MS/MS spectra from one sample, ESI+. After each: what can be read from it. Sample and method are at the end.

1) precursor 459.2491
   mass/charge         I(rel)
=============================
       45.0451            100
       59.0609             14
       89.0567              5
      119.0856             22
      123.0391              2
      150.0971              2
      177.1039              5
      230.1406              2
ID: By mass alone: 119.0856 C9H11+, 59.0609 C2H7N2+. Retention 6961 s.

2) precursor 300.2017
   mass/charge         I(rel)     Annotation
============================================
       45.0337            100       C2H5O+
       84.0447              6
       89.0602             55 C4H9O2+ (*CCOCCO)
      100.0728              3
      115.0565              8
      121.0982              4
      133.0844             54
      177.1086             12
      181.1598              7
      198.1842             17
      210.1786             12
      226.2114              3
      238.1692              3
      282.2517              8
ID: [M+NH4]+ of C12H26O7, probably Hexaethylene glycol, OCCOCCOCCOCCOCCOCCO. Retention 6995 s.
Candidates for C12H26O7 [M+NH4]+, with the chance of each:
Hexaethylene glycol, OCCOCCOCCOCCOCCOCCO, p=0.88
not listed, p=0.12

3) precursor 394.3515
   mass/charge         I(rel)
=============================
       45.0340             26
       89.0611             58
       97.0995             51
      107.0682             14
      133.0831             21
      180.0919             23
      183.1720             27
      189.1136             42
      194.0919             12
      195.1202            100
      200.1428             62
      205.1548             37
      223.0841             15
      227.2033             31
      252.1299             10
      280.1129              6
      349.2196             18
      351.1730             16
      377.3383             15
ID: Ion formula C21H48NO5+; adduct and structure open. This scan alone may not settle the call. Much of the strong signal is not assigned to this ion. Retention 6987 s.

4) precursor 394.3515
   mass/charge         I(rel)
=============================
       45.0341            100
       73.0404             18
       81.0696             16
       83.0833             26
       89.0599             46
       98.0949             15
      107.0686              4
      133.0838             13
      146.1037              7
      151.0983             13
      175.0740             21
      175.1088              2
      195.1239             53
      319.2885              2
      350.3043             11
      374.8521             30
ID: Best ion formula, uncertain: C21H48NO5+. This scan alone may not settle the call. Retention 6948 s.

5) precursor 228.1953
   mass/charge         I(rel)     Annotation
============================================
       43.0544             15        C3H7+
       55.0544             32        C4H7+
       57.0692             22        C4H9+
       67.0543             70        C5H7+
       69.0706             37        C5H9+
       70.0637              8
       71.0846             58       C5H11+
       81.0694             16        C6H9+
       81.1154             15
       83.0856             19       C6H11+
       93.0692             11        C7H9+
       95.0869            100
       97.0653             14       C6H9O+
      100.0769             41
      109.0986             28
      122.1055              7
      149.1342              7
      167.0826             41
      167.1212              4
      169.0742             25
      187.1072             11
      212.0656              4
ID: Ion formula C13H26NO2+; adduct and structure open. Retention 6966 s.

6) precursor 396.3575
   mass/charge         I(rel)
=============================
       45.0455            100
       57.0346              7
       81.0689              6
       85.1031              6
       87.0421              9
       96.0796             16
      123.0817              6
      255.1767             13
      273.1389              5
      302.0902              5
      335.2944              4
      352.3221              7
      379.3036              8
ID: Formula candidates: C23H46N3O2+ 0.17. Retention 6974 s.

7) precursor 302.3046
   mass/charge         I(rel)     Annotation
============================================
       43.0549             16        C3H7+
       45.0342             22       C2H5O+
       45.0641              1
       47.0375             12
       59.0599              3
       70.0650              6       C4H8N+
       75.0695              4
       81.0539             10
       88.0703              3
       91.0538              7
      128.0668              4
      152.0669              6
      158.0933              4
      186.9350              8
      240.2719              7
      256.2627             10 C16H34NO+ loss of C2H6O
      256.3215              1
      258.2713              6
      262.0434              1
      284.2853              3
      302.3040            100 C18H40NO2+ (precursor)
ID: Ion formula C18H40NO2+; adduct and structure open. Retention 6997 s.
Candidates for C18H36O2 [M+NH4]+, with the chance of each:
ethyl hexadecanoate, CCCCCCCCCCCCCCCC(=O)OCC, p=0.22
pentyl 11-methyldodecanoate, CCCCCOC(=O)CCCCCCCCCC(C)C, p=0.06
8-methylnonyl octanoate, CCCCCCCC(=O)OCCCCCCCC(C)C (in silico), p=0.03
not listed, p=0.69

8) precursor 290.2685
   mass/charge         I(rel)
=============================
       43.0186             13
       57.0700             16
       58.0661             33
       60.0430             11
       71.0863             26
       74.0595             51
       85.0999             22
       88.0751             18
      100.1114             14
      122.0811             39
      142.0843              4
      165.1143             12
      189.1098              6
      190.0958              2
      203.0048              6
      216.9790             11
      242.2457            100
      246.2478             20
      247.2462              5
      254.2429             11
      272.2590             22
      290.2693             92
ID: Ion formula C16H36NO3+; adduct and structure open. This scan alone may not settle the call. Retention 6970 s.

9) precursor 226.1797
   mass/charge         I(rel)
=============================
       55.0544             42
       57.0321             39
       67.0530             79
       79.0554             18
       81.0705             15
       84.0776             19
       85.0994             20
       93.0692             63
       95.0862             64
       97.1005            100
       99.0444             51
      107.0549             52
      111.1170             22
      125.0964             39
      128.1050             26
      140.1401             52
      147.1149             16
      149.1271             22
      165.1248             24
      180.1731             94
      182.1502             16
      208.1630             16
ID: Ion formula C13H24NO2+; adduct and structure open. This scan alone may not settle the call. Retention 7010 s.

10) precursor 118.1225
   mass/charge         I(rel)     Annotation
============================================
       43.0549              8 C3H7+ loss of C3H9NO
       44.0500             64 C2H6N+ loss of C4H10O
       45.0340             56 C2H5O+ loss of C4H11N
       46.0652             16 C2H8N+ loss of C4H8O
       58.0658             46 C3H8N+ loss of C3H8O
       59.0733            100
       72.0814             67 C4H10N+ loss of C2H6O
       74.0966             23 C4H12N+ loss of C2H4O
       90.0910              6 C4H12NO+ loss of C2H4
      100.1122             68 C6H14N+ loss of H2O
      118.1216             21 C6H16NO+ (precursor)
ID: [M+H]+ of C6H15NO, probably N,N-Diethylethanolamine, CCN(CC)CCO. Class: Organonitrogen compounds. Retention 6971 s.
Candidates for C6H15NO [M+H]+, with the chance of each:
N,N-Diethylethanolamine, CCN(CC)CCO, p=0.80
not listed, p=0.20

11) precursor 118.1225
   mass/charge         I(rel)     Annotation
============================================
       44.0498             69 C2H6N+ loss of C4H10O
       45.0339             25 C2H5O+ loss of C4H11N
       46.0654             15 C2H8N+ loss of C4H8O
       58.0655             92 C3H8N+ loss of C3H8O
       59.0732            100
       72.0811             76 C4H10N+ loss of C2H6O
       74.0964             25 C4H12N+ loss of C2H4O
      100.1123             48 C6H14N+ loss of H2O
      116.1067              4
      118.1220             28 C6H16NO+ (precursor)
ID: [M+H]+ of C6H15NO, probably N,N-Diethylethanolamine, CCN(CC)CCO. Class: Organonitrogen compounds. Retention 7002 s.
Candidates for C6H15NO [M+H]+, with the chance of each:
N,N-Diethylethanolamine, CCN(CC)CCO, p=0.80
not listed, p=0.20

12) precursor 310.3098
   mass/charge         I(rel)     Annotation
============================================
       43.0540             31        C3H7+
       46.0652             22       C2H8N+
       55.0543             24        C4H7+
       57.0343             11       C3H5O+
       57.0693            100        C4H9+
       69.0691             47        C5H9+
       79.0542             24        C6H7+
       81.0688             69        C6H9+
       85.0990             27
       93.0690             22        C7H9+
       98.0652             21
      107.0845             34       C8H11+
      114.0893             16
      121.0952             49
      137.1340             22
      149.1325             21      C11H17+
      151.1453             26
      163.1478             31      C12H19+
      167.1422             16     C11H19O+
      173.0815             30
      177.1597             22
      292.1519             29
ID: Likely formula C20H39NO ([M+H]+, ion C20H40NO+). Retention 6946 s.

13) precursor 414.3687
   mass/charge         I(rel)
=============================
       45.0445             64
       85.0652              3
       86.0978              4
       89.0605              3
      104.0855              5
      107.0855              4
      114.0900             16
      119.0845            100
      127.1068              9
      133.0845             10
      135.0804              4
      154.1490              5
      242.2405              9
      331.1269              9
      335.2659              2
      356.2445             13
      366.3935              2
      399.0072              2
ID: Formula candidates: C23H48N3O3+ 0.29. Retention 6942 s.

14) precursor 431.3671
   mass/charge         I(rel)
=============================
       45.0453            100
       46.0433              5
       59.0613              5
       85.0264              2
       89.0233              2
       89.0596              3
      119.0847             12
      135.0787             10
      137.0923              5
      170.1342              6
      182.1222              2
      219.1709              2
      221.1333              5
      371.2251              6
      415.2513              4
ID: By mass alone: 119.0847 C9H11+, 59.0613 C2H7N2+. Retention 6982 s.

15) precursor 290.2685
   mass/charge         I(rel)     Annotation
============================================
       41.0272             13
       43.0537             10        C3H7+
       44.0500              9       C2H6N+
       45.0340             16       C2H5O+
       56.0507             14
       57.0697             18        C4H9+
       58.0662             16
       70.0662             18
       71.0834              9
       74.0600             22      C3H8NO+
       88.0725              6
      107.0898              2
      115.0571             15
      122.0809             38    C4H12NO3+
      204.0223              4
      206.1382              2
      219.1747              9
      220.1006              5
      242.2470             78 C15H32NO+ loss of CH4O2
      243.2486             10
      272.2590             14 C16H34NO2+ loss of H2O
      290.2678            100 C16H36NO3+ (precursor)
ID: Tentatively N,N-bis(2-hydroxyethyl)dodecan-1-amine oxide, CCCCCCCCCCCC[N+]([O-])(CCO)CCO or a related isomer (C16H35NO3, [M+H]+). Class: Organonitrogen compounds. Retention 7004 s.
Candidates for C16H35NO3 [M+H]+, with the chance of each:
N,N-bis(2-hydroxyethyl)dodecan-1-amine oxide, CCCCCCCCCCCC[N+]([O-])(CCO)CCO, p=0.29
not listed, p=0.71

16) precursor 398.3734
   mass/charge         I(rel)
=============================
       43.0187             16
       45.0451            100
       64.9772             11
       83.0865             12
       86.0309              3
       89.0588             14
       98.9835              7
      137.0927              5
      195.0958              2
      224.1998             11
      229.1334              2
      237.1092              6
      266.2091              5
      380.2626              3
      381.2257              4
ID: By mass alone: 89.0588 C4H9O2+, 83.0865 C6H11+, 43.0187 C2H3O+. Formula candidates: C23H48N3O2+ 0.33. Retention 6954 s.

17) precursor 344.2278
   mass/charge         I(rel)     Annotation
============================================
       43.0549             10        C3H7+
       45.0340             38       C2H5O+
       45.0446             29
       89.0594            100 C4H9O2+ (*CCOCCO)
       97.0617              3
      131.0689              8
      133.0848             74 C6H13O3+ (*CCOCCOCCO)
      145.0478              5
      221.1311              6
      238.1741             10
      241.2378              2
      271.0948              6
      283.1698              5
      287.8876              3
      326.2064              4
      326.2832              2
ID: [M+NH4]+ of C14H30O8, probably heptaethylene glycol, OCCOCCOCCOCCOCCOCCOCCO. Class: Organooxygen compounds. This scan alone may not settle the call. Retention 6963 s.
Candidates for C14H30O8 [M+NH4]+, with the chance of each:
heptaethylene glycol, OCCOCCOCCOCCOCCOCCOCCO, p=0.84
not listed, p=0.16

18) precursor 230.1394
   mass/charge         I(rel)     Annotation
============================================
       42.0334              4       C2H4N+
       57.0701             10        C4H9+
       58.0651             12       C3H8N+
       62.0598              3
       71.0853              2       C5H11+
       79.0528              1
       82.0658             18       C5H8N+
       90.0899              3
      107.0600             16      C6H7N2+
      107.1132              1
      124.0856             21
      148.0855              8
      149.0817             17 C7H9N4+ loss of C5H7N
      172.0876              3 C10H10N3+ loss of C2H6N2
      184.0758              5
      184.1033              1
      189.1118              7
      213.1059              1
      230.1393            100 C12H16N5+ (precursor)
ID: Ion formula C12H16N5+; adduct and structure open. Class: Diazines. Retention 7012 s.

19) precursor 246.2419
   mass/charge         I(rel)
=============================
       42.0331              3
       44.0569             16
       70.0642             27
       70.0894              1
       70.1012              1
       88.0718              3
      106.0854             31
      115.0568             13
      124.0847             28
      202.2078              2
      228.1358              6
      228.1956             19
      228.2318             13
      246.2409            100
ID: Ion formula C14H32NO2+; adduct and structure open. Retention 6974 s.

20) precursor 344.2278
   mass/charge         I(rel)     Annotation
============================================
       45.0339             89       C2H5O+
       45.0436             47
       64.9280              6
       89.0603            100 C4H9O2+ (*CCOCCO)
       90.0658             13
       99.0804              7      C6H11O+
      106.0828              7
      123.0798              9      C8H11O+
      133.0844             52
      159.0805              3
      177.1122             13 C8H17O4+ (*CCOCCOCCOCCO)
      195.1203              5
      203.1038              2
      210.1789              5
      238.1763              3
      283.2061              6
      326.2789              3
      327.2024              9 C14H31O8+ loss of NH3
ID: [M+NH4]+ of C14H30O8, probably heptaethylene glycol, OCCOCCOCCOCCOCCOCCOCCO. Class: Organooxygen compounds. This scan alone may not settle the call. Retention 7011 s.
Candidates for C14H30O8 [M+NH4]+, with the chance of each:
heptaethylene glycol, OCCOCCOCCOCCOCCOCCOCCO, p=0.82
not listed, p=0.18

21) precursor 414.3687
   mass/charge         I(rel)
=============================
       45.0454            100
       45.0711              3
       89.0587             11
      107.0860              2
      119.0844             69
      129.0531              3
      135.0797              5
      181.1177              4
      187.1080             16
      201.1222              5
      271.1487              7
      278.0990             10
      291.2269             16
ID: Formula candidates: C23H48N3O3+ 0.54. If right, neutral C23H47N3O3, [M+H]+. If C23H48N3O3+: assigned ions: 201.1222 C9H17N2O3+, 187.1080 C8H15N2O3+, 135.0797 C9H11O+, 119.0844 C9H11+. Retention 6976 s.

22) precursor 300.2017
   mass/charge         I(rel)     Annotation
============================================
       45.0342            100       C2H5O+
       81.0700             19        C6H9+
       89.0594             82 C4H9O2+ (*CCOCCO)
      133.0838             19
      150.0677              3
      229.1233              8
      282.2763              9
ID: [M+NH4]+ of C12H26O7, probably Hexaethylene glycol, OCCOCCOCCOCCOCCOCCO. Retention 6959 s.
Candidates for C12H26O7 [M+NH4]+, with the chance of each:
Hexaethylene glycol, OCCOCCOCCOCCOCCOCCO, p=0.89
not listed, p=0.11

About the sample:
Sample origin: Homo sapiens
Acquired on: 6545 Q-TOF LC/MS
Sample metadata: dose: 8 uL injection
Study: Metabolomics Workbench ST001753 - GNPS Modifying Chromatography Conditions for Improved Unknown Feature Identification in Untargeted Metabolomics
Tags: GNPS
